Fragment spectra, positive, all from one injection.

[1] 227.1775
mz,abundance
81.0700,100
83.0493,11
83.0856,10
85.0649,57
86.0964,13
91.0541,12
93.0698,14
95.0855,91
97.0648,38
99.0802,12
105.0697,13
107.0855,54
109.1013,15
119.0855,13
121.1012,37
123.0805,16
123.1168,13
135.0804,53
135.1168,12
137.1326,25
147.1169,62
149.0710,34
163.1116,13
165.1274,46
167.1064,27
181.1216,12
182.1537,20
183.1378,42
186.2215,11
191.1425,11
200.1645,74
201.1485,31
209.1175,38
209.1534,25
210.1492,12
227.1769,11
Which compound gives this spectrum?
Fragments: 200.1645 C11H22NO2+, 147.1169 C11H15+, 107.0855 C8H11+, 95.0855 C7H11+, 85.0649 C5H9O+, 81.0700 C6H9+. Best ion formula, uncertain: C12H23N2O2+. Observed at 514 s.

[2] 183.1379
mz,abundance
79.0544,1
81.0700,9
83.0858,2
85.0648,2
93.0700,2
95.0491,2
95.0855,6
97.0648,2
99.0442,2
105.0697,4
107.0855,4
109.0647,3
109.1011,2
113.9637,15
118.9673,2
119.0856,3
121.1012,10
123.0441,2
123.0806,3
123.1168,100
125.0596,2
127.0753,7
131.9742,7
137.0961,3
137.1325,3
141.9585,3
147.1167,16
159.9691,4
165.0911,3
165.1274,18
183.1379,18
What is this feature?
Losses from the precursor: H2O to 165.1274, 2 H2O to 147.1167, C2H4O2 to 123.1168. Peaks explained: 165.1274 C11H17O+, 147.1167 C11H15+, 123.1168 C9H15+. C11H19O2+; most likely C11H18O2 as [M+H]+. No structure assigned. Observed at 525 s.
Structure candidates for C11H18O2 [M+H]+, most likely first: 0.09 CC1(C)CCCC2(C)OC(=O)CC12; 0.07 6-(3-hexenyl)tetrahydro-2H-pyran-2-one, CCC=CCCC1CCCC(=O)O1; 0.84 other

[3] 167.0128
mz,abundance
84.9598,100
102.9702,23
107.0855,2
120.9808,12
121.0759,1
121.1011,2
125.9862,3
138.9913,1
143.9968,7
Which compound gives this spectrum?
Reads as inorganic or metal-containing ion. Observed at 512 s.

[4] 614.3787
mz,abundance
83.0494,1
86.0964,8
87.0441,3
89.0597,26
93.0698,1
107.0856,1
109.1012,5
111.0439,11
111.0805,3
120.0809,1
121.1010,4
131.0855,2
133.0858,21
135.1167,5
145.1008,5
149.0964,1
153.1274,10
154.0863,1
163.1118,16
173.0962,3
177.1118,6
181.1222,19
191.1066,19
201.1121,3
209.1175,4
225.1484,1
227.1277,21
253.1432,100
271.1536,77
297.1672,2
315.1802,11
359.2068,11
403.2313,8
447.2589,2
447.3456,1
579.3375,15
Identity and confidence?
Small ions: 89.0597 C4H9O2+, 86.0964 C5H12N+. Observed at 509 s.

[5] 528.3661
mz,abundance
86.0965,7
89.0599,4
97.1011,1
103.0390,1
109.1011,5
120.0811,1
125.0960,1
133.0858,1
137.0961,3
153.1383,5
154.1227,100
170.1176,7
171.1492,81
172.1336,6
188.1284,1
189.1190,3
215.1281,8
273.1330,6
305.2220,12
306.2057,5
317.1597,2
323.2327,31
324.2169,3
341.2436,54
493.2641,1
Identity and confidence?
Small ions: 172.1336 C9H18NO2+, 109.1011 C8H13+, 86.0965 C5H12N+. Observed at 509 s.

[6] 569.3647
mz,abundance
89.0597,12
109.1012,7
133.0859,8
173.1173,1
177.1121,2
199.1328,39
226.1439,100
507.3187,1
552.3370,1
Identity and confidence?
Small ions: 109.1012 C8H13+, 89.0597 C4H9O2+. Tentative formulas, best first: C26H53N2O11+ 0.47. Observed at 516 s.

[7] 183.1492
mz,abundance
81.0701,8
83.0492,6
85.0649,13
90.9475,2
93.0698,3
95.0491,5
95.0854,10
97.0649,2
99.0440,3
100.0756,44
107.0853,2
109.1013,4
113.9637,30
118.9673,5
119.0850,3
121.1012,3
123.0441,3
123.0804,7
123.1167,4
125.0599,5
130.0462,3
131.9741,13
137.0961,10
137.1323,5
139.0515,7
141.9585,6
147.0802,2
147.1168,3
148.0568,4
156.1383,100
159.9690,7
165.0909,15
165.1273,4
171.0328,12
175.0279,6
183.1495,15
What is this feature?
Losses from the precursor: HCN to 156.1383. Fragments: 156.1383 C9H18NO+, 137.0961 C9H13O+, 100.0756 C5H10NO+, 85.0649 C5H9O+. C10H19N2O+; most likely C10H18N2O as [M+H]+. No structure assigned. Observed at 514 s.

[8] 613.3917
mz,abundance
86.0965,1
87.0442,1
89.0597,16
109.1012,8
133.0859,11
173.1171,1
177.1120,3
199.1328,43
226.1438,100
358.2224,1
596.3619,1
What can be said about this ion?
Small ions: 109.1012 C8H13+, 89.0597 C4H9O2+. Observed at 517 s.

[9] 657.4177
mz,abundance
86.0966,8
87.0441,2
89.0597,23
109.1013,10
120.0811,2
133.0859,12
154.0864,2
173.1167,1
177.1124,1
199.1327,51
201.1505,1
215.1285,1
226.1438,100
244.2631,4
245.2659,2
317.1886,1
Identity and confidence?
Best ion formula, uncertain: C30H61N2O13+. Another ion of the same compound would help confirm this. Observed at 518 s.

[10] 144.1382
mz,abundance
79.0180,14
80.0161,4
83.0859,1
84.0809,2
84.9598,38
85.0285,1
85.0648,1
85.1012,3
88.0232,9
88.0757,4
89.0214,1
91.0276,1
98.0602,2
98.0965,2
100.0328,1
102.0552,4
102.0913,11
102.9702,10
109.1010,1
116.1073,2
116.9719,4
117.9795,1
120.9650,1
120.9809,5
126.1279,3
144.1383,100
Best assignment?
Losses from the precursor: C3H6 to 102.0913. Peaks explained: 126.1279 C8H16N+, 102.0913 C5H12NO+, 88.0757 C4H10NO+, 85.1012 C6H13+. C8H18NO+; most likely C8H17NO as [M+H]+. No structure assigned. Observed at 520 s.

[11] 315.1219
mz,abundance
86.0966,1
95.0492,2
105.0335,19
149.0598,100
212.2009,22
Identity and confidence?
Assigned ions: 149.0598 C9H9O2+, 105.0335 C7H5O+. [M+H]+ of C18H18O5; best candidate, uncertain: Diethylene glycol dibenzoate, O=C(OCCOCCOC(=O)c1ccccc1)c1ccccc1. Class: Benzene and substituted derivatives. Observed at 516 s.
Structure candidates for C18H18O5 [M+H]+, most likely first: 0.59 Diethylene glycol dibenzoate, O=C(OCCOCCOC(=O)c1ccccc1)c1ccccc1; 0.41 other

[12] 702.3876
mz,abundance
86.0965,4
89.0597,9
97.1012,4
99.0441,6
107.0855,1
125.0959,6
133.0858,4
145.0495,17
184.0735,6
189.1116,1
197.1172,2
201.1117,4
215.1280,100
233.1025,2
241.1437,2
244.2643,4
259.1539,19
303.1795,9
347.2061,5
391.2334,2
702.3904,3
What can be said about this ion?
Small ions: 89.0597 C4H9O2+. Tentative formulas, best first: C31H60NO16+ 0.36. Observed at 526 s.

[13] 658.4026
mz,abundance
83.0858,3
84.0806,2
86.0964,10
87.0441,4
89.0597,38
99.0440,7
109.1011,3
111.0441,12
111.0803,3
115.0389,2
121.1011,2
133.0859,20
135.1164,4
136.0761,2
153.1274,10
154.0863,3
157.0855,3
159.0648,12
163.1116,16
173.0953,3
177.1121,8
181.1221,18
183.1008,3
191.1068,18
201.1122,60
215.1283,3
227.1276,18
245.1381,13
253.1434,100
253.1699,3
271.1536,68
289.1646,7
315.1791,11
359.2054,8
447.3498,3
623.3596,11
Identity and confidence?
Small ions: 89.0597 C4H9O2+, 86.0964 C5H12N+. Tentative formulas, best first: C30H60NO14+ 0.23. Observed at 510 s.

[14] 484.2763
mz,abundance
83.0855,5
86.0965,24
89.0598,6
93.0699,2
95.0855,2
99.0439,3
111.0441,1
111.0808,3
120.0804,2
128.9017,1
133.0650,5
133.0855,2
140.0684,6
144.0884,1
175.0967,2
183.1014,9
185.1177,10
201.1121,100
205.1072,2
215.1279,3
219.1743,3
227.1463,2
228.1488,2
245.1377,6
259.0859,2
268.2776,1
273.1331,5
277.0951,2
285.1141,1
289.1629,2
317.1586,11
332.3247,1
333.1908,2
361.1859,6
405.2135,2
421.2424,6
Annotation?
Small ions: 89.0598 C4H9O2+, 86.0965 C5H12N+. Observed at 514 s.

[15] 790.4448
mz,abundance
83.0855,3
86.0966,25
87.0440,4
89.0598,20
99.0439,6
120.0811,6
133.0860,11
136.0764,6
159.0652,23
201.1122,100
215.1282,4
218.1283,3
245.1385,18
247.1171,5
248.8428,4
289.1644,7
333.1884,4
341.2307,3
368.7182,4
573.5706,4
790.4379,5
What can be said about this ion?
Small ions: 120.0811 C8H10N+, 89.0598 C4H9O2+, 86.0966 C5H12N+. Observed at 514 s.

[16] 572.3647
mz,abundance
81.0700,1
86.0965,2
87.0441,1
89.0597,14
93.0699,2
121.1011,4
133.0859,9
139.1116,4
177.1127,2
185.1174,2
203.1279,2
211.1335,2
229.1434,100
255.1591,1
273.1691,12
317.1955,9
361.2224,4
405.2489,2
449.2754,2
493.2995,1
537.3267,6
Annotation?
Fragment formulas: 273.1691 C14H25O5+, 229.1434 C12H21O4+, 133.0859 C6H13O3+, 89.0597 C4H9O2+. [M+NH4]+ of C26H50O12; best candidate, uncertain: O=C(CCCCCCCCC(=O)OCCOCCOCCOCCO)OCCOCCOCCOCCO. Observed at 522 s.
Structure candidates for C26H50O12 [M+NH4]+, most likely first: 0.67 O=C(CCCCCCCCC(=O)OCCOCCOCCOCCO)OCCOCCOCCOCCO; 0.33 other
